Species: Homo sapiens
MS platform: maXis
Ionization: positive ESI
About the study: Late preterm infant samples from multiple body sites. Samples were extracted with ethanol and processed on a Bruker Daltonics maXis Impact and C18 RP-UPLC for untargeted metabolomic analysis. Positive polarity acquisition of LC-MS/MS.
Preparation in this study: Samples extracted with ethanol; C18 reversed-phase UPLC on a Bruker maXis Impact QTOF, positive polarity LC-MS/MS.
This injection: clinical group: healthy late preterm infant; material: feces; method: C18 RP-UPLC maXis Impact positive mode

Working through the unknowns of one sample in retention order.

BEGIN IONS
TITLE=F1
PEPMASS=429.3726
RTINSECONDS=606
95.0865 7 C7H11+
109.1003 5
121.1008 5 C9H13+
135.0811 5 C9H11O+
149.0966 16 C10H13O+
163.1124 19 C11H15O+
165.0910 100 C10H13O2+
166.0942 10
175.1129 5 C12H15O+
177.0908 21 C11H13O2+
177.1273 5 C12H17O+
187.1103 5
191.1072 17 C12H15O2+
201.1288 5 C14H17O+
205.1227 21 C13H17O2+
219.1396 11 C14H19O2+
233.1560 5
429.3747 16 C29H49O2+ (precursor)
END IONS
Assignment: C29H49O2+; most likely C29H48O2 as [M+H]+. No structure assigned. Class: Prenol lipids.
Chance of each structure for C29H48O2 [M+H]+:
C=C(C)CCCC(C)CCCC(C)CCCC1(C)CCc2c(C)c(O)c(C)c(C)c2O1 0.30
C=C(C)C(CCC(C)CCCC(C)C)CCC1(C)CCc2c(C)c(O)c(C)c(C)c2O1 0.03
other 0.67

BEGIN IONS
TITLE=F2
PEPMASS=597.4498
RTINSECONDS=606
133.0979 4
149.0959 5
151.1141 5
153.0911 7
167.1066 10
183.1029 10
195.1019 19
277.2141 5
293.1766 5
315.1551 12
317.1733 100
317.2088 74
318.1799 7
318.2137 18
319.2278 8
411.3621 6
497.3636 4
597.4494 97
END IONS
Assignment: Formula candidates: C33H61N2O7+, score 0.11.

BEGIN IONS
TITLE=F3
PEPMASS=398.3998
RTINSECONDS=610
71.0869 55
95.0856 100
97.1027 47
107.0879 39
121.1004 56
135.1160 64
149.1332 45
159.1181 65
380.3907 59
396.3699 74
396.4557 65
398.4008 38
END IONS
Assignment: The ion is C25H52NO2+.

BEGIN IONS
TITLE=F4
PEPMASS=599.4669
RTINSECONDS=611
81.0720 1
165.0914 1
167.1092 1
183.1024 2
195.1018 2
295.1904 1
315.1608 3
315.1921 1
317.1734 40 C17H26NaO4+
318.1758 7
319.1804 2
319.2258 6 C18H32NaO3+
320.2289 1
411.3627 100
412.3666 32
413.3699 5
597.4537 5
599.4641 15 C36H64NaO5+ (precursor)
END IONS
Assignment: Tentative composition C36H64NaO5+. A better scan would help confirm this.

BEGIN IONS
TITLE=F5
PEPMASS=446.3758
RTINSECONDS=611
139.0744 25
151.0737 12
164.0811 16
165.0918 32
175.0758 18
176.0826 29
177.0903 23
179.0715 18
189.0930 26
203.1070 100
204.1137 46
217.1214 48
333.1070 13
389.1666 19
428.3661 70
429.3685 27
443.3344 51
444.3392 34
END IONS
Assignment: Precursor loses H2O to 428.3661.

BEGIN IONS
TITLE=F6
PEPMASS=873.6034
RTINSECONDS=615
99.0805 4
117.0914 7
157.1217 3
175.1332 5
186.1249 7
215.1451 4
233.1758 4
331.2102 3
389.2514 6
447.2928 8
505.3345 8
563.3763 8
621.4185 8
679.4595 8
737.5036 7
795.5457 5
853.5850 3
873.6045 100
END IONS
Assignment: No annotation.

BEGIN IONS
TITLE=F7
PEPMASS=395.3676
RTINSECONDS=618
81.0719 47
95.0862 37 C7H11+
111.1182 30 C8H15+
123.1168 39 C9H15+
131.0856 35 C10H11+
133.1015 74 C10H13+
145.1014 98 C11H13+
147.1160 70
149.1306 32
157.1022 34 C12H13+
159.1178 100 C12H15+
161.0960 29
161.1317 33
163.1484 30 C12H19+
173.1317 45
175.1126 36
261.2577 38 C19H33+ (C10H14 lost)
395.3668 84 C29H47+ (precursor)
END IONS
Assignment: Tentative composition C29H47+. Class: Steroids and steroid derivatives.
Chance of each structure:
Ikshusterol, CCC(CCC(C)C1CCC2C3C(O)C=C4CC(O)CCC4(C)C3CCC12C)C(C)C as [M+H-2H2O]+ 0.19
Stigmast-4-ene-3,6-diol, CCC(CCC(C)C1CCC2C3CC(O)C4=CC(O)CCC4(C)C3CCC12C)C(C)C as [M+H-2H2O]+ 0.04
CCC(CCC(C)C1CCC2C3C=CC4=CC=CCC4(C)C3CCC12C)C(C)C as [M+H]+ 0.04
other 0.73

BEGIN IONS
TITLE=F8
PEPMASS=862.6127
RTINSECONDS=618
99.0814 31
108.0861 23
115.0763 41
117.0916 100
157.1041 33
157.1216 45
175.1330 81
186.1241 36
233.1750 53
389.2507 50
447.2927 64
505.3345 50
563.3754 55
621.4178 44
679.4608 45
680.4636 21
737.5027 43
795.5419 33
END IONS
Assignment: By mass alone: 117.0916 C6H13O2+, 115.0763 C6H11O2+, 99.0814 C6H11O+.

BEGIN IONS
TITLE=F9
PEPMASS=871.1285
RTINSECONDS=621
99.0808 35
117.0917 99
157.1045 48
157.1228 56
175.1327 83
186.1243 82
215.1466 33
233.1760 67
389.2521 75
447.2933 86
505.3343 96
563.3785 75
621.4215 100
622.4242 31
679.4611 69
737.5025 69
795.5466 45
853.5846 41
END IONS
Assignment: By mass alone: 117.0917 C6H13O2+.

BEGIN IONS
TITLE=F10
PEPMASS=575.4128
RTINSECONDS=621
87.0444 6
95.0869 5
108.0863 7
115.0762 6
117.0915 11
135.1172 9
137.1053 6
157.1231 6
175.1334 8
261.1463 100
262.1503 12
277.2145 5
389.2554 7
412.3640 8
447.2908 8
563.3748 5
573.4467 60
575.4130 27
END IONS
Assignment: By mass alone: 157.1231 C9H17O2+, 135.1172 C10H15+, 115.0762 C6H11O2+, 87.0444 C4H7O2+.

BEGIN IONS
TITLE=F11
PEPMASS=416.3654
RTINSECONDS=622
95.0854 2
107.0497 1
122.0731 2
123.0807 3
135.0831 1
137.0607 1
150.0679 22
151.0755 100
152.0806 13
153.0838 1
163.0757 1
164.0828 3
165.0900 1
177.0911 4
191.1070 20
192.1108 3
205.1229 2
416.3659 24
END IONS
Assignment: Formula candidates: C24H51NO2P+, score 0.11.

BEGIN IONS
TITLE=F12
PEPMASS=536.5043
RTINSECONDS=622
95.0855 3
236.2371 9 C16H30N+
250.2527 10 C17H32N+
251.2581 2
262.2530 100 C18H32N+
263.2563 20
264.2682 9 C18H34N+
280.2630 18 C18H34NO+
281.2664 5
282.2780 7
318.7924 4
336.8010 5
354.8116 2
363.7912 2
381.8014 10
408.7892 2
426.7986 6
518.4902 5
END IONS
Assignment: C34H66NO3+; most likely C34H65NO3 as [M+H]+. No structure assigned.

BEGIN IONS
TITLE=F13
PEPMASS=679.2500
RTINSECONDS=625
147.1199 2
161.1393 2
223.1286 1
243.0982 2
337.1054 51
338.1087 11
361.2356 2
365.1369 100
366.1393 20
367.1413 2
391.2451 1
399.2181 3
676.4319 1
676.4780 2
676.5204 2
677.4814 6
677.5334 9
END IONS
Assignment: Formula candidates: C35H39N2O12+, score 0.11.

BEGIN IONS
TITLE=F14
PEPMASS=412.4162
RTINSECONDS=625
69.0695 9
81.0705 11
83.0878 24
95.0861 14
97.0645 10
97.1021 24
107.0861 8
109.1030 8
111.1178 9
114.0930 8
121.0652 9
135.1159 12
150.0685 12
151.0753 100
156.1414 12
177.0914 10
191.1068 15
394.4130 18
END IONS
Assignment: Tentative composition C26H54NO2+.

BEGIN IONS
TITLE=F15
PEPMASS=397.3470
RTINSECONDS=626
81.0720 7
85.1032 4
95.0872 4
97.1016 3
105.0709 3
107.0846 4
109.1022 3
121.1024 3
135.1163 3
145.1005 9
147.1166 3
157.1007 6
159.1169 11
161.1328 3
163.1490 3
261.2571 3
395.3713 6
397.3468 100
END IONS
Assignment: The ion is C28H45O+.

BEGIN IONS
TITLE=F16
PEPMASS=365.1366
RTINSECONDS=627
81.0718 3
93.0684 4
95.0840 7
105.0705 5 C8H9+
107.0874 4
109.1022 7 C8H13+
119.0843 5
123.1161 4
133.1006 9
135.1167 6 C10H15+
147.1154 11
149.1345 4
159.1166 4 C12H15+
161.1325 10 C12H17+
163.0738 4 C8H12NaO2+
175.1507 6
243.0993 6 C13H16NaO3+ (C7H6O2 lost)
365.1362 100 C20H22NaO5+ (precursor)
END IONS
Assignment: Tentative composition C20H22NaO5+.
Chance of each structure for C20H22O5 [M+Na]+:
Di(propylene glycol) dibenzoate, CC(COCC(C)OC(=O)c1ccccc1)OC(=O)c1ccccc1 0.14
(5-benzoyloxy-3-hydroxy-3-methylpentyl) benzoate, CC(O)(CCOC(=O)c1ccccc1)CCOC(=O)c1ccccc1 0.04
other 0.82

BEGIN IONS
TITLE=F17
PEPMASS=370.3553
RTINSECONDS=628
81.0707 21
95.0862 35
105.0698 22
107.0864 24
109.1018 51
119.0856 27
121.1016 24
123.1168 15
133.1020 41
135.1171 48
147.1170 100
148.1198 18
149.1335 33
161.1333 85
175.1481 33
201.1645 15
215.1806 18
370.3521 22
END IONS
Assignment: Tentative composition C27H45+. Class: Steroids and steroid derivatives. The selected precursor is its M+1 isotope peak.

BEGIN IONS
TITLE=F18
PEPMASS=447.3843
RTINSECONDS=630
107.0871 11
135.0814 45 C9H11O+
136.0862 6
139.0758 7 C8H11O2+
149.0967 8 C10H13O+
163.0757 34 C10H11O2+
165.0914 100 C10H13O2+
166.0926 9
181.0863 19 C10H13O3+
191.1099 5
205.1201 13
219.1367 5
259.0401 4
389.1722 8
429.3739 21 C29H49O2+ (H2O lost)
430.3712 7
445.2308 14
447.3825 7 C29H51O3+ (precursor)
END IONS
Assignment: C29H51O3+; most likely C29H50O3 as [M+H]+. No structure assigned. Class: Prenol lipids.
Chance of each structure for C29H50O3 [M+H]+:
Tocopherylquinone, CC1=C(C)C(=O)C(CCC(C)(O)CCCC(C)CCCC(C)CCCC(C)C)=C(C)C1=O 0.28
CC1=C(C)C2(O)OC(C)(CCCC(C)CCCC(C)CCCC(C)C)CCC2=C(C)C1=O 0.12
CC1=C(C)C2=C(CCC(C)(CCCC(C)CCCC(C)CCCC(C)C)O2)C(C)(O)C1=O 0.11
Cc1c(O)c(C)c2c(c1CO)OC(C)(CCCC(C)CCCC(C)CCCC(C)C)CC2 0.11
CC1=C(C)C(=O)C2(CCC(C)CCCC(C)CCCC(C)CCCC(C)C)OC2(C)C1=O 0.11
other 0.27

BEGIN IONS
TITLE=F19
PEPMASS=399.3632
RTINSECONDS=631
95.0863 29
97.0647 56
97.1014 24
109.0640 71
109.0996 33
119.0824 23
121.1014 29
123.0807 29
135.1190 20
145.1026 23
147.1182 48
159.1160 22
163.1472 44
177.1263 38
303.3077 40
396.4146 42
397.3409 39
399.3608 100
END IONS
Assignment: C28H47O+; most likely C28H46O as [M+H]+. No structure assigned.

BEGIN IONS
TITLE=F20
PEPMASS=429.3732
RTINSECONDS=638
135.0812 3
136.0885 4
137.0963 5 C9H13O+
149.0965 7 C10H13O+
163.1122 8 C11H15O+
164.0836 22 C10H12O2+•
165.0914 100 C10H13O2+
166.0950 10
175.1122 3
177.0915 10 C11H13O2+
177.1277 2
187.1120 2
191.1069 9 C12H15O2+
201.1279 2
205.1228 14 C13H17O2+
219.1385 5 C14H19O2+
233.1539 2
429.3736 8 C29H49O2+ (precursor)
END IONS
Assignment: C29H49O2+; most likely C29H48O2 as [M+H]+. No structure assigned. Class: Prenol lipids.
Chance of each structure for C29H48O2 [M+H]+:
C=C(C)CCCC(C)CCCC(C)CCCC1(C)CCc2c(C)c(O)c(C)c(C)c2O1 0.30
C=C(C)C(CCC(C)CCCC(C)C)CCC1(C)CCc2c(C)c(O)c(C)c(C)c2O1 0.03
other 0.67

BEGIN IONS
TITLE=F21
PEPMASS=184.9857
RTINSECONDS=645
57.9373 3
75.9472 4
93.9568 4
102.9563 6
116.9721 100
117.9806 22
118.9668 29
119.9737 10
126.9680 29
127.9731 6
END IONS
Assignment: Likely inorganic or metal-containing ion.

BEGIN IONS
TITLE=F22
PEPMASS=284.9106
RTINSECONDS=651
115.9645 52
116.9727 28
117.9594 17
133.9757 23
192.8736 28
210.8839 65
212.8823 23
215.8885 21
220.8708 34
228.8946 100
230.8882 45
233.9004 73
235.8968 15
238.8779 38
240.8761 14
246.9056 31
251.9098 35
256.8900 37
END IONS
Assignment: Likely inorganic or metal-containing ion.

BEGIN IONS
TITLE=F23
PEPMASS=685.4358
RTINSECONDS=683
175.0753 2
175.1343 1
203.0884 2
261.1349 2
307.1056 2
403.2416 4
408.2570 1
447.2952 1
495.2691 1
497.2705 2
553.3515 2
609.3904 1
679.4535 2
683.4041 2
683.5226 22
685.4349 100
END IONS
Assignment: The ion is C42H63NaO4P+. This ion alone may not settle the call.

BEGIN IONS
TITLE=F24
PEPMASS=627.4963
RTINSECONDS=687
282.2835 2
319.2240 3 C18H32NaO3+
339.2873 1
345.1708 1
345.2411 68 C20H34NaO3+
346.2455 12
347.2545 4
624.0351 5
624.5193 2
627.4958 100 C38H68NaO5+ (precursor)
END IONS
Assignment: C38H68NaO5+; most likely C38H68O5 as [M+Na]+. No structure assigned.

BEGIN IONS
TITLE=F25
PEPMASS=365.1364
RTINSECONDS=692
105.0347 5 C7H5O+
189.0080 5
243.0992 11 C13H16NaO3+ (C7H6O2 lost)
363.2275 4
365.1357 100 C20H22NaO5+ (precursor)
END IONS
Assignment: Tentative composition C20H22NaO5+.
